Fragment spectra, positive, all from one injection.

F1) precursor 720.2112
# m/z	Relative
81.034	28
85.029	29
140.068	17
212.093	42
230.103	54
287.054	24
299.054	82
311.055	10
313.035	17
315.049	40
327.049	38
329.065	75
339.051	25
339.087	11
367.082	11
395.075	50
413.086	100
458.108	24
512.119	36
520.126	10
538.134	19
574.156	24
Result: Neutral losses: C6H10O4 to 574.156. By mass alone: 85.029 C4H5O2+, 81.034 C5H5O+. Ranked ion formulas (unconfirmed): C26H43NO20P+, score 0.44; C31H39NNaO17+, score 0.15. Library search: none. Elutes at 2.8 min.

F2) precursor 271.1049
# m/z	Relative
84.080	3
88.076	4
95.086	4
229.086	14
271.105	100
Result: Ion formula C13H16N2NaO3+; adduct and structure open. This ion alone may not settle the call. Elutes at 2.8 min.

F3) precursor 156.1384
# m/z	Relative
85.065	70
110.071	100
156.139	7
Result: Ion formula C9H18NO+; adduct and structure open. Elutes at 2.9 min.

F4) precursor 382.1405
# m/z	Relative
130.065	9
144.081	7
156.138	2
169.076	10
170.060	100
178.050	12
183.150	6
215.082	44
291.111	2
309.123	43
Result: C20H20N3O5+; most likely C20H19N3O5 as [M+H]+. No structure assigned. Elutes at 2.9 min.
Annotated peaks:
- m/z 130.065 C9H8N+
- m/z 144.081 C10H10N+
- m/z 169.076 C11H9N2+
- m/z 170.060 C11H8NO+
- m/z 178.050 C9H8NO3+
- m/z 215.082 C12H11N2O2+ loss of C8H9NO3
- m/z 309.123 C18H17N2O3+ loss of C2H3NO2

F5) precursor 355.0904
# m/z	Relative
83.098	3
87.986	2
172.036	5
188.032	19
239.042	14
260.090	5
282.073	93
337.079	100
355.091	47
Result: Ion formula probably C16H16N2NaO6+. Elutes at 2.9 min.
Annotated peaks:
- m/z 188.032 C8H7NNaO3+ loss of C8H9NO3
- m/z 239.042 C11H8N2NaO3+ loss of C5H8O3
- m/z 282.073 C14H13NNaO4+ loss of C2H3NO2
- m/z 337.079 C16H14N2NaO5+ loss of H2O
- m/z 355.091 precursor

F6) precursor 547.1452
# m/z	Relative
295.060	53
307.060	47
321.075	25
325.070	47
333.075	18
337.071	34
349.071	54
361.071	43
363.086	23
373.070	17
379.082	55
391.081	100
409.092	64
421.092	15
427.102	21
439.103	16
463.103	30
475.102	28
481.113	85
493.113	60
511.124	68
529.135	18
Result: Ion formula C26H27O13+; adduct and structure open. Elutes at 3.0 min.
Annotated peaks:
- m/z 295.060 C17H11O5+
- m/z 307.060 C18H11O5+
- m/z 321.075 C19H13O5+
- m/z 325.070 C18H13O6+
- m/z 333.075 C20H13O5+
- m/z 337.071 C19H13O6+
- m/z 349.071 C20H13O6+ loss of C6H14O7
- m/z 363.086 C21H15O6+ loss of C5H12O7
- m/z 379.082 C21H15O7+ loss of C5H12O6
- m/z 409.092 C22H17O8+ loss of C4H10O5
- m/z 421.092 C23H17O8+ loss of C3H10O5
- m/z 427.102 C22H19O9+ loss of C4H8O4
- m/z 439.103 C23H19O9+ loss of C3H8O4
- m/z 463.103 C25H19O9+ loss of CH8O4
- m/z 475.102 C26H19O9+ loss of H8O4
- m/z 481.113 C25H21O10+ loss of CH6O3
- m/z 493.113 C26H21O10+ loss of 3 H2O
- m/z 511.124 C26H23O11+ loss of 2 H2O
- m/z 529.135 C26H25O12+ loss of H2O

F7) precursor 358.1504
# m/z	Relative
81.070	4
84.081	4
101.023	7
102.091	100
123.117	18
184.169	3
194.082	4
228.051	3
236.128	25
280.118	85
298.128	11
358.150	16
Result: Ranked ion formulas (unconfirmed): C16H24NO8+, score 0.63. If C16H24NO8+: fragment formulas: 298.128 C14H20NO6+, 280.118 C14H18NO5+, 236.128 C13H18NO3+, 123.117 C9H15+, 101.023 C4H5O3+. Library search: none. Elutes at 3.0 min.

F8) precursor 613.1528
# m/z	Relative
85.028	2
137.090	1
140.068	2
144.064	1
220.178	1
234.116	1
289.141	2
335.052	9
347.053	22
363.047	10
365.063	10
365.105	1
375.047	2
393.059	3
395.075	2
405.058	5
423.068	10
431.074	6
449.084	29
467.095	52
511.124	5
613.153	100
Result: Tentatively 3'-O-Methylmaysin, COc1cc(-c2cc(=O)c3c(O)c(C4OC(C)C(=O)C(O)C4OC4OC(C)C(O)C(O)C4O)c(O)cc3o2)ccc1O or a related isomer (C28H30O14, [M+Na]+). Elutes at 3.0 min.
Annotated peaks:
- m/z 335.052 C17H12NaO6+
- m/z 347.053 C18H12NaO6+
- m/z 363.047 C18H12NaO7+
- m/z 365.063 C18H14NaO7+
- m/z 375.047 C19H12NaO7+
- m/z 405.058 C20H14NaO8+
- m/z 423.068 C20H16NaO9+ loss of C8H14O5
- m/z 431.074 C22H16NaO8+ loss of C6H14O6
- m/z 449.084 C22H18NaO9+ loss of C6H12O5
- m/z 467.095 C22H20NaO10+ loss of C6H10O4
- m/z 511.124 C26H23O11+ loss of C2H7NaO3
- m/z 613.153 precursor

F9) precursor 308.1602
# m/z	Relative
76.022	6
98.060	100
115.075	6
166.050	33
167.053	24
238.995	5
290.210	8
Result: Ranked ion formulas (unconfirmed): C15H22N3O4+, score 0.52. If right, neutral C15H21N3O4, [M+H]+. If C15H22N3O4+: main product ions: 166.050 C8H8NO3+, 115.075 C6H11O2+, 98.060 C5H8NO+. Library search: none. Elutes at 3.1 min.

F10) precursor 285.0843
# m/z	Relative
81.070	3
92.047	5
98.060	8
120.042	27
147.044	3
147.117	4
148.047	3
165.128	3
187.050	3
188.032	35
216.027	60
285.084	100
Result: By mass alone: 98.060 C5H8NO+. Ranked ion formulas (unconfirmed): C13H14N2NaO4+, score 0.12. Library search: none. Elutes at 3.1 min.

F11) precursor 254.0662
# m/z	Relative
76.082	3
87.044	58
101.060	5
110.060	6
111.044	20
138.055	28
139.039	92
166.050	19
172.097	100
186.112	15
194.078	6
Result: Ion formula probably C11H12NO6+. Elutes at 3.1 min.
Annotated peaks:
- m/z 87.044 C4H7O2+ loss of C7H5NO4
- m/z 101.060 C5H9O2+ loss of C6H3NO4
- m/z 110.060 C6H8NO+ loss of C5H4O5
- m/z 111.044 C6H7O2+ loss of C5H5NO4
- m/z 138.055 C7H8NO2+ loss of C4H4O4
- m/z 139.039 C7H7O3+ loss of C4H5NO3
- m/z 166.050 C8H8NO3+ loss of C3H4O3

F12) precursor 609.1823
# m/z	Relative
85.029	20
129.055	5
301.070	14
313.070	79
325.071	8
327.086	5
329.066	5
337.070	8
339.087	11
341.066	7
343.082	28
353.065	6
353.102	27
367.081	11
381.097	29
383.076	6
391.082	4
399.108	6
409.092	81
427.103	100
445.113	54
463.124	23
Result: Tentatively COc1cc2oc(-c3ccc(O)c(O)c3)cc(=O)c2c(O)c1C1OC(CO)C(O)C(O)C1OC1OC(C)C(O)C(O)C1O or a related isomer (C28H32O15, [M+H]+). Elutes at 3.1 min.
Annotated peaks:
- m/z 85.029 C4H5O2+
- m/z 129.055 C6H9O3+
- m/z 301.070 C16H13O6+
- m/z 313.070 C17H13O6+
- m/z 325.071 C18H13O6+
- m/z 327.086 C18H15O6+
- m/z 329.066 C17H13O7+
- m/z 337.070 C19H13O6+
- m/z 339.087 C19H15O6+
- m/z 341.066 C18H13O7+
- m/z 343.082 C18H15O7+
- m/z 353.065 C19H13O7+
- m/z 353.102 C20H17O6+
- m/z 367.081 C20H15O7+
- m/z 381.097 C21H17O7+
- m/z 383.076 C20H15O8+
- m/z 399.108 C21H19O8+
- m/z 427.103 C22H19O9+ loss of C6H14O6
- m/z 445.113 C22H21O10+ loss of C6H12O5
- m/z 463.124 C22H23O11+ loss of C6H10O4

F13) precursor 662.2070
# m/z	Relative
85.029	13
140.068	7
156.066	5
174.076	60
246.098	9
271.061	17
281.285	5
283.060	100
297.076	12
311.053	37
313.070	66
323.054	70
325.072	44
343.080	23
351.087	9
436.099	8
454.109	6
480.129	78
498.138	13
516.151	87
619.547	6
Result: C31H36NO15+; most likely C31H35NO15 as [M+H]+. No structure assigned. Elutes at 3.1 min.
Annotated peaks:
- m/z 85.029 C4H5O2+
- m/z 156.066 C7H10NO3+
- m/z 174.076 C7H12NO4+
- m/z 246.098 C10H16NO6+
- m/z 271.061 C15H11O5+
- m/z 283.060 C16H11O5+
- m/z 297.076 C17H13O5+
- m/z 313.070 C17H13O6+
- m/z 323.054 C18H11O6+
- m/z 325.072 C18H13O6+
- m/z 343.080 C18H15O7+
- m/z 351.087 C20H15O6+
- m/z 480.129 C25H22NO9+ loss of C6H14O6
- m/z 498.138 C25H24NO10+ loss of C6H12O5
- m/z 516.151 C25H26NO11+ loss of C6H10O4

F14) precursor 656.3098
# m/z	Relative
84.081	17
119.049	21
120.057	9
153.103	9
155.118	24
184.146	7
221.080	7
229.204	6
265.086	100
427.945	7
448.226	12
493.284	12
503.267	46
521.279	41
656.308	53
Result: By mass alone: 155.118 C8H15N2O+, 153.103 C8H13N2O+, 84.081 C5H10N+. No formula scored well. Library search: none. Elutes at 3.1 min.

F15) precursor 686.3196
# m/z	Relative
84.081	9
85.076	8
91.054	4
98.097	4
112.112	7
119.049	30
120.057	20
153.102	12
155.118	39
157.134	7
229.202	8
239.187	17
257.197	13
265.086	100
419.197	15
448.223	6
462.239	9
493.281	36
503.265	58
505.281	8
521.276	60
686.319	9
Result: By mass alone: 157.134 C8H17N2O+, 155.118 C8H15N2O+, 153.102 C8H13N2O+, 112.112 C7H14N+, 85.076 C4H9N2+, 84.081 C5H10N+. Ranked ion formulas (unconfirmed): C38H48N5O3S2+, score 0.18. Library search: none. Elutes at 3.1 min.

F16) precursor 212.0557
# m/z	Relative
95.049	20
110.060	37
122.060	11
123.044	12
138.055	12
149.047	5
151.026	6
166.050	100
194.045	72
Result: Likely DIMBOA, COc1ccc2c(c1)OC(O)C(=O)N2O (C9H9NO5, [M+H]+). Elutes at 3.1 min.
Ranked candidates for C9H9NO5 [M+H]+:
- DIMBOA, COc1ccc2c(c1)OC(O)C(=O)N2O 0.80
- none of these 0.20
Annotated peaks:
- m/z 95.049 C6H7O+ loss of C3H3NO4
- m/z 110.060 C6H8NO+ loss of C3H2O4
- m/z 122.060 C7H8NO+ loss of C2H2O4
- m/z 123.044 C7H7O2+ loss of C2H3NO3
- m/z 138.055 C7H8NO2+ loss of C2H2O3
- m/z 166.050 C8H8NO3+ loss of CH2O2
- m/z 194.045 C9H8NO4+ loss of H2O

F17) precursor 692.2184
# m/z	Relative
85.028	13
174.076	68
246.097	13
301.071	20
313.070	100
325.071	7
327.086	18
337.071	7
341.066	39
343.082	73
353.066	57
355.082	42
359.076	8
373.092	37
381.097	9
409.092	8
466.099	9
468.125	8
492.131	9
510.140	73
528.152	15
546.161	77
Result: C32H38NO16+; most likely C32H37NO16 as [M+H]+. No structure assigned. Elutes at 3.1 min.
Annotated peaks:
- m/z 85.028 C4H5O2+
- m/z 174.076 C7H12NO4+
- m/z 246.097 C10H16NO6+
- m/z 301.071 C16H13O6+
- m/z 313.070 C17H13O6+
- m/z 325.071 C18H13O6+
- m/z 327.086 C18H15O6+
- m/z 337.071 C19H13O6+
- m/z 341.066 C18H13O7+
- m/z 343.082 C18H15O7+
- m/z 353.066 C19H13O7+
- m/z 355.082 C19H15O7+
- m/z 359.076 C18H15O8+
- m/z 373.092 C19H17O8+
- m/z 381.097 C21H17O7+
- m/z 409.092 C22H17O8+
- m/z 466.099 C20H20NO12+
- m/z 510.140 C26H24NO10+ loss of C6H14O6
- m/z 528.152 C26H26NO11+ loss of C6H12O5
- m/z 546.161 C26H28NO12+ loss of C6H10O4

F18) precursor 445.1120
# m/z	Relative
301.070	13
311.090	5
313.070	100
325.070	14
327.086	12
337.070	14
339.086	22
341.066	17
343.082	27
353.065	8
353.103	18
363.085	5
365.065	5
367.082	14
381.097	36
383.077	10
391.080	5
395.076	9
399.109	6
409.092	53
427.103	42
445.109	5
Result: C22H21O10+; most likely C22H20O10 as [M+H]+. No structure assigned. Elutes at 3.2 min.
Annotated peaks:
- m/z 301.070 C16H13O6+ loss of C6H8O4
- m/z 311.090 C18H15O5+ loss of C4H6O5
- m/z 313.070 C17H13O6+ loss of C5H8O4
- m/z 325.070 C18H13O6+ loss of C4H8O4
- m/z 327.086 C18H15O6+ loss of C4H6O4
- m/z 337.070 C19H13O6+ loss of C3H8O4
- m/z 339.086 C19H15O6+ loss of C3H6O4
- m/z 341.066 C18H13O7+ loss of C4H8O3
- m/z 343.082 C18H15O7+ loss of C4H6O3
- m/z 353.065 C19H13O7+ loss of C3H8O3
- m/z 353.103 C20H17O6+ loss of C2H4O4
- m/z 363.085 C21H15O6+ loss of CH6O4
- m/z 365.065 C20H13O7+ loss of C2H8O3
- m/z 367.082 C20H15O7+ loss of C2H6O3
- m/z 381.097 C21H17O7+ loss of CH2O2 + H2O
- m/z 383.077 C20H15O8+ loss of C2H6O2
- m/z 391.080 C22H15O7+ loss of 3 H2O
- m/z 395.076 C21H15O8+ loss of CH6O2
- m/z 399.109 C21H19O8+ loss of CH2O2
- m/z 409.092 C22H17O8+ loss of 2 H2O
- m/z 427.103 C22H19O9+ loss of H2O
- m/z 445.109 precursor

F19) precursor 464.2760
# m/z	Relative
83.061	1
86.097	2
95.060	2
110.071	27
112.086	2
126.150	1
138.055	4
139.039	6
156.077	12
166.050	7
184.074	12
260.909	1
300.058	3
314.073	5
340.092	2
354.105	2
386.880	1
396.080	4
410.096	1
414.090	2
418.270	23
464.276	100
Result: Neutral losses: CH2O2 to 418.270. Ranked ion formulas (unconfirmed): C24H38N3O6+, score 0.79. If right, neutral C24H37N3O6, [M+H]+. If C24H38N3O6+: fragment formulas: 418.270 C23H36N3O4+, 166.050 C8H8NO3+, 156.077 C6H10N3O2+, 139.039 C7H7O3+, 138.055 C7H8NO2+, 112.086 C5H10N3+, 110.071 C5H8N3+, 95.060 C5H7N2+, 86.097 C5H12N+, 83.061 C4H7N2+. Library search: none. Elutes at 3.2 min.

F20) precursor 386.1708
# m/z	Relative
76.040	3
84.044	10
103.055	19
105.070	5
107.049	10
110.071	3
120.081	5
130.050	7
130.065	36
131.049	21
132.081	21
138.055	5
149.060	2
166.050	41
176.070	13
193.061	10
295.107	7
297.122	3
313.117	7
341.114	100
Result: Ion formula probably C20H24N3O5+. Elutes at 3.2 min.
Annotated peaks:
- m/z 84.044 C4H6NO+
- m/z 103.055 C8H7+
- m/z 105.070 C8H9+
- m/z 107.049 C7H7O+
- m/z 120.081 C8H10N+
- m/z 130.050 C5H8NO3+
- m/z 130.065 C9H8N+
- m/z 131.049 C9H7O+
- m/z 132.081 C9H10N+
- m/z 138.055 C7H8NO2+
- m/z 166.050 C8H8NO3+
- m/z 176.070 C10H10NO2+
- m/z 193.061 C9H9N2O3+ loss of C11H15NO2
- m/z 295.107 C17H15N2O3+ loss of C3H9NO2
- m/z 313.117 C17H17N2O4+ loss of C3H7NO
- m/z 341.114 C18H17N2O5+ loss of C2H7N

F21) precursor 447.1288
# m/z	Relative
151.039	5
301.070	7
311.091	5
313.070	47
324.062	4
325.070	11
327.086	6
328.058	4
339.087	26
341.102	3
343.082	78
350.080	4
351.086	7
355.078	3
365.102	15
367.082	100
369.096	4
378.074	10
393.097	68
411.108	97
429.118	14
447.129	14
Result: Tentatively COc1cc(-c2cc(=O)c3c(O)c(C4OC(C)C(O)C(O)C4O)c(O)cc3o2)ccc1O or a related isomer (C22H22O10, [M+H]+). Elutes at 3.2 min.
Annotated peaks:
- m/z 151.039 C8H7O3+
- m/z 301.070 C16H13O6+ loss of C6H10O4
- m/z 311.091 C18H15O5+ loss of C4H8O5
- m/z 313.070 C17H13O6+ loss of C5H10O4
- m/z 325.070 C18H13O6+ loss of C4H10O4
- m/z 327.086 C18H15O6+ loss of C4H8O4
- m/z 339.087 C19H15O6+ loss of C3H8O4
- m/z 343.082 C18H15O7+ loss of C4H8O3
- m/z 351.086 C20H15O6+ loss of C2H8O4
- m/z 365.102 C21H17O6+ loss of CH6O4
- m/z 367.082 C20H15O7+ loss of C2H8O3
- m/z 393.097 C22H17O7+ loss of 3 H2O
- m/z 411.108 C22H19O8+ loss of 2 H2O
- m/z 429.118 C22H21O9+ loss of H2O
- m/z 447.129 precursor

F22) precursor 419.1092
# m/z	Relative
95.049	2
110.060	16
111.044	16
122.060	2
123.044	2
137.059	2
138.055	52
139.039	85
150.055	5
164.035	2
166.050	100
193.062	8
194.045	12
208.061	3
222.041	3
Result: Ranked ion formulas (unconfirmed): C19H19N2O9+, score 0.57; C20H23N2O4S2+, score 0.15. If right, neutral C19H18N2O9, [M+H]+. If C19H19N2O9+: assigned ions: 194.045 C9H8NO4+, 193.062 C9H9N2O3+, 166.050 C8H8NO3+, 150.055 C8H8NO2+, 139.039 C7H7O3+, 138.055 C7H8NO2+, 111.044 C6H7O2+, 110.060 C6H8NO+. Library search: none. Elutes at 3.2 min.

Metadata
Source: Zea mays
MS platform: Q-Exactive
Study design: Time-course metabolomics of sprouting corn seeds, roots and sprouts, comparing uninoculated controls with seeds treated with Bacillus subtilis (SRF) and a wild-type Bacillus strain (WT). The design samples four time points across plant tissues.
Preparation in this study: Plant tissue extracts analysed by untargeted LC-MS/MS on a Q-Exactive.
Treatment: uninoculated control
Material: sprout
Time: time point T4
Title: Corn Time Laps II
Repository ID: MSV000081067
